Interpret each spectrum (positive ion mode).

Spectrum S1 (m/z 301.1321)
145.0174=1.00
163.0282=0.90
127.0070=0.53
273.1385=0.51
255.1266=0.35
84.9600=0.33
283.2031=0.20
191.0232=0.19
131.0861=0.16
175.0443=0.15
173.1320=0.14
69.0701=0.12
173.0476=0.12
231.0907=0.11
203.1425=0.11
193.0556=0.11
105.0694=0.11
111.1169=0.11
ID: Losses from the precursor: CH2O2 to 255.1266. By mass alone: 131.0861 C10H11+, 111.1169 C8H15+, 105.0694 C8H9+, 69.0701 C5H9+. The spectrum may be mixed. Eluted at 13.0 min. CE 32.

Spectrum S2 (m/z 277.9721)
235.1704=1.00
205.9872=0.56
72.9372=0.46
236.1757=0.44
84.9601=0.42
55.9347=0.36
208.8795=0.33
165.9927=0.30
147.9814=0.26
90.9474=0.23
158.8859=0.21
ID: Reads as inorganic or metal-containing ion. A better scan would help confirm this. (p = 0.78). Eluted at 13.0 min. CE 32.

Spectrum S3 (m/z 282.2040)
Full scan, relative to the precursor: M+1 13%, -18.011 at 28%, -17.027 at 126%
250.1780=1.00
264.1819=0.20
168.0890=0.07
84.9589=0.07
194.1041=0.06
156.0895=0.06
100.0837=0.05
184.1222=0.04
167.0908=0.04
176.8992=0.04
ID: Losses from the precursor: CH4O to 250.1780. Eluted at 13.0 min. CE 32.

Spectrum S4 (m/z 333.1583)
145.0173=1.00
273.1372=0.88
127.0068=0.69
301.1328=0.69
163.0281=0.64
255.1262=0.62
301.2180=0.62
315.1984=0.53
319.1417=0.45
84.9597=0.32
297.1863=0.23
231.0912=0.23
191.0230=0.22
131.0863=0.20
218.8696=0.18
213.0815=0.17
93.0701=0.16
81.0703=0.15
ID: Losses from the precursor: CH4O to 301.1328, C2H4O2 to 273.1372. By mass alone: 93.0701 C7H9+, 81.0703 C6H9+. The spectrum may be mixed. Eluted at 13.0 min. CE 32.

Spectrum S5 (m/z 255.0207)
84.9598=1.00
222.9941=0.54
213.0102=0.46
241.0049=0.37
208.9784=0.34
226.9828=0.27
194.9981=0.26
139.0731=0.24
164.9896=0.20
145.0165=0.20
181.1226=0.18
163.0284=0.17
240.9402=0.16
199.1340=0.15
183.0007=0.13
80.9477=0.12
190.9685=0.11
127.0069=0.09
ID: Probably not a sample metabolite as such: calcium adduct ion, CaC6H15O6S+. (p = 0.57) The spectrum may be mixed. Eluted at 13.0 min. CE 32.

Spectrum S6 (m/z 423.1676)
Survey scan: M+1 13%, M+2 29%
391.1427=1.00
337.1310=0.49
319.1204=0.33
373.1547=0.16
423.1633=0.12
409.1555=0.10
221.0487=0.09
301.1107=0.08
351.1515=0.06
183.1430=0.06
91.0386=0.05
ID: Ranked ion formulas (unconfirmed): C16H34NaO7P2+, score 0.32. Losses from the precursor: CH4O to 391.1427. By mass alone: 91.0386 C3H7O3+. Eluted at 13.0 min. CE 32.

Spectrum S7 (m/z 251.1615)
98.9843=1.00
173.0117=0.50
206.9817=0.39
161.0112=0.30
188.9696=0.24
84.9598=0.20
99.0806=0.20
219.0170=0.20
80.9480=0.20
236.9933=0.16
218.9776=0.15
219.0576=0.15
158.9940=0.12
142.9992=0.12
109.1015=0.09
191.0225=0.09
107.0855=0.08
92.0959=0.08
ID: By mass alone: 109.1015 C8H13+, 99.0806 C6H11O+. The spectrum may be mixed. Eluted at 13.0 min. CE 32.

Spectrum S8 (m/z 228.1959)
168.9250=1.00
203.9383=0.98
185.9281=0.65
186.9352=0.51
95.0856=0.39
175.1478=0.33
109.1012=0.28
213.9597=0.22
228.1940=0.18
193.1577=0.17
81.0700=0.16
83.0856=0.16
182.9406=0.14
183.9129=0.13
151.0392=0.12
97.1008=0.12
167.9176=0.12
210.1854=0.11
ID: Ion formula probably C13H26NO2+. Another ion of the same compound would help confirm this. Some main peaks are unassigned, so the spectrum may be mixed. The spectrum may be mixed. Eluted at 13.0 min. CE 32.

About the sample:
Organism or sample type: Homo sapiens
MS platform: Thermo Q Exactive HF-X Orbitrap
Preparation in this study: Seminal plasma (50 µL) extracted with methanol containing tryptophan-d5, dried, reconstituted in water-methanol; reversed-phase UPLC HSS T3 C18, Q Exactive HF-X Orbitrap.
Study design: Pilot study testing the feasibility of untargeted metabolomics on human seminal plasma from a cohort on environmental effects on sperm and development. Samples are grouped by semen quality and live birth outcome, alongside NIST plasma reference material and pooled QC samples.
Sample: material: seminal plasma; birth outcome: Not-live birth; clinical group: normal semen quality; chromatography: Reversed phase; Acquity UPLC HSS T3 C18 (100 x 2.1mm, 1.8um)
Project: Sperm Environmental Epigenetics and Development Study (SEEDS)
